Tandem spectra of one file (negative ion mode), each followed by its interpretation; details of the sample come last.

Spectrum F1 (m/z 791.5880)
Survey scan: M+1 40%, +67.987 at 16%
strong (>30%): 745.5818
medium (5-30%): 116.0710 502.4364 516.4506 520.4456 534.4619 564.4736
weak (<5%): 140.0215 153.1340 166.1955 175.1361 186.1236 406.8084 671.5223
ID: Neutral losses: CH2O2 to 745.5818. No formula scored well. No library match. Retention time: 360 s. CE 35.

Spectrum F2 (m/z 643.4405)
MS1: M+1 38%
strong (>30%): 181.0861 [C10H13O3-] 451.3777 [C28H51O4-] 479.3725 [C29H51O5-] 575.4692 597.3680
medium (5-30%): 82.0178 137.0965 [C9H13O-] 156.1864 165.0910 [C10H13O2-] 187.9218 209.0812 [C11H13O4-] 303.7836 308.8582 465.2707 [C22H41O10-] 507.3190 [C25H47O10-] 575.5148
ID: Best ion formula, uncertain: C35H63O10-. Estimated probability 0.61. Retention time: 353 s. CE 35.

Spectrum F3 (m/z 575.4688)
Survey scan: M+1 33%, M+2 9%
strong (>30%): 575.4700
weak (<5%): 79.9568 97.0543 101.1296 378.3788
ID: Best ion formula, uncertain: C36H63O5-. This ion alone may not settle the call. Retention time: 351 s. CE 35.

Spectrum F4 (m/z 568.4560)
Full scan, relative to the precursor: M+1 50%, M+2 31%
strong (>30%): 522.4510 [C32H60NO4-]
medium (5-30%): 81.0780 113.1295 183.2180 359.7798 388.9753 421.3481
ID: Best ion formula, uncertain: C33H62NO6-. Estimated probability 0.65. Retention time: 346 s. CE 35.

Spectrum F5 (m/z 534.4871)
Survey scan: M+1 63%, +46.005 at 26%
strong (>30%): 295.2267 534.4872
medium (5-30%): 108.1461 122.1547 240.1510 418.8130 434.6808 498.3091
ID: Best ion formula, uncertain: C34H64NO3-. This scan alone may not settle the call. Retention time: 352 s. CE 35.

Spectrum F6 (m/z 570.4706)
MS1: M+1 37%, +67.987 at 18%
strong (>30%): 524.4664 [C32H62NO4-]
medium (5-30%): 74.9740 122.0110 127.1053 138.8751 141.0348 211.2063 [C14H27O-] 269.3217 [C19H41-] 317.1651 318.8574 333.2459 391.2318 392.2348 524.3320
ID: Best ion formula, uncertain: C33H64NO6-. Estimated probability 0.71. Retention time: 353 s. CE 35.

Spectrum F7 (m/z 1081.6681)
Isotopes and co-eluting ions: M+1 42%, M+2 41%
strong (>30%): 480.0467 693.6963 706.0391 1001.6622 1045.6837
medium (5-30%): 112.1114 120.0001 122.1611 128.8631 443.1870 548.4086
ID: Neutral losses: HCl to 1045.6837. No formula scored well. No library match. Retention time: 360 s. CE 35.

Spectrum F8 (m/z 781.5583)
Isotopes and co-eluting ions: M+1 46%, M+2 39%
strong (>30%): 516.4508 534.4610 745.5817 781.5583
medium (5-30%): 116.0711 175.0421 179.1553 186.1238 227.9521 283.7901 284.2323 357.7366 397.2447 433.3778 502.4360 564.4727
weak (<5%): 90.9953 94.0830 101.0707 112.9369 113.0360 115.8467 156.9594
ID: Neutral losses: HCl to 745.5817. No formula scored well. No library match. Retention time: 361 s. CE 35.

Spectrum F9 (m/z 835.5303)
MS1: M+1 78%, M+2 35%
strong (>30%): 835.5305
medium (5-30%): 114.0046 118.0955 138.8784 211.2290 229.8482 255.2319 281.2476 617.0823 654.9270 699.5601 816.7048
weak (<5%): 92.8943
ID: Ion formula C43H80O13P-; adduct and structure open. This scan alone may not settle the call. Retention time: 355 s. CE 35.

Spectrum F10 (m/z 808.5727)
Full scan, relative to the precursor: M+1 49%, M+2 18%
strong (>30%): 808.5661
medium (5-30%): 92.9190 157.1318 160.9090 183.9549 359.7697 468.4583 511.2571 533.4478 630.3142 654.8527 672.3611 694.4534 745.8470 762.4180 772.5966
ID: Best ion formula, uncertain: C42H83NO11P-. This scan alone may not settle the call. Retention time: 349 s. CE 35.

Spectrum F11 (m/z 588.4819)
strong (>30%): 542.4769 [C32H64NO5-]
medium (5-30%): 107.9531 112.9851 148.1611 197.1902 [C13H25O-] 223.7402 234.9746 243.1951 [C14H27O3-] 329.8876 476.1550 536.6013
ID: Best ion formula, uncertain: C33H66NO7-. This scan alone may not settle the call. Estimated probability 0.74. The spectrum may be mixed. Retention time: 347 s. CE 35.

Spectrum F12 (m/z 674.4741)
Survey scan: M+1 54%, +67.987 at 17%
strong (>30%): 241.2159 [C15H29O2-] 253.2160 [C16H29O2-] 674.4741 [C36H69NO8P- (precursor)]
medium (5-30%): 94.9772 152.8343 468.8443 534.6990 561.5772
ID: Likely the lipid PE 31:1 (C36H70NO8P, [M-H]-). Estimated probability 0.71. Retention time: 357 s. CE 35.

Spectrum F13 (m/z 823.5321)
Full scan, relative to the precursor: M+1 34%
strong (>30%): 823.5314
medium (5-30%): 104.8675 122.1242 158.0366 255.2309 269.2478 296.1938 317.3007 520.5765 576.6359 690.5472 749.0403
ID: Best ion formula, uncertain: C42H80O13P-. Retention time: 352 s. CE 35.

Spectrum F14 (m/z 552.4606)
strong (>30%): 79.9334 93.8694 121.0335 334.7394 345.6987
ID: Best ion formula, uncertain: C33H62NO5-. This scan alone may not settle the call. Much of the strong signal is not assigned to this ion. Retention time: 350 s. CE 35.

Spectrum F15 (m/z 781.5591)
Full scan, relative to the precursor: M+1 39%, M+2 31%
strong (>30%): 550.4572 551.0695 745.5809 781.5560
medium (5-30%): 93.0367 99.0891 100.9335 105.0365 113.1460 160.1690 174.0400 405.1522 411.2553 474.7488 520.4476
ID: Neutral losses: HCl to 745.5809. No formula scored well. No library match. Retention time: 350 s. CE 35.

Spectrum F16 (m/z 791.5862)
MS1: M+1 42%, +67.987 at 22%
strong (>30%): 745.5822 [C41H82N2O7P-]
medium (5-30%): 168.1132 277.2369 [C15H33O4-] 292.8849 338.2819 411.2595 413.9742 442.9762 488.4171 502.4355 [C29H61NO3P-] 520.4462 [C29H63NO4P-] 550.4569 [C30H65NO5P-] 663.5510
weak (<5%): 122.1616 176.8685 184.0875 244.1332 250.9686 305.8545 318.0453 480.5281
ID: Best ion formula, uncertain: C42H84N2O9P-. This scan alone may not settle the call. Estimated probability 0.73. Retention time: 348 s. CE 35.

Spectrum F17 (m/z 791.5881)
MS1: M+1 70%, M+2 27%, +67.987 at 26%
strong (>30%): 745.5820 [C41H82N2O7P-]
medium (5-30%): 89.0751 92.9690 102.8627 128.0981 135.8484 138.0682 143.9689 243.8351 372.7657 546.6274 731.5652 [C40H80N2O7P-]
ID: Best ion formula, uncertain: C42H84N2O9P-. This scan alone may not settle the call. Estimated probability 0.73. Retention time: 352 s. CE 35.

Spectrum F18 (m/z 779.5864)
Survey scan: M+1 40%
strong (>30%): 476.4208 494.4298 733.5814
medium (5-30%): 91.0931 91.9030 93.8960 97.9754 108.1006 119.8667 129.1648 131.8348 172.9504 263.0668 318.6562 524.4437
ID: Neutral losses: CH2O2 to 733.5814. No formula scored well. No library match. Retention time: 359 s. CE 35.

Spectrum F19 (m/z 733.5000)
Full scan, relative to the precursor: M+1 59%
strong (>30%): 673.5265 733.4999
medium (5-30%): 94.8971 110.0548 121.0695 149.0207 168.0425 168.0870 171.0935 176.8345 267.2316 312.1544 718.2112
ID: Best ion formula, uncertain: C39H74O10P-. This scan alone may not settle the call. Retention time: 349 s. CE 35.

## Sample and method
Source: Homo sapiens
MS platform: Obitrap ID-X Tribrid
Material: tibial bone
Decomposition stage: Skeletonised
Clinical group: deceased body donor
Method: HILIC, negative ESI, metabolomics
Time: 219 days post-mortem
Dataset: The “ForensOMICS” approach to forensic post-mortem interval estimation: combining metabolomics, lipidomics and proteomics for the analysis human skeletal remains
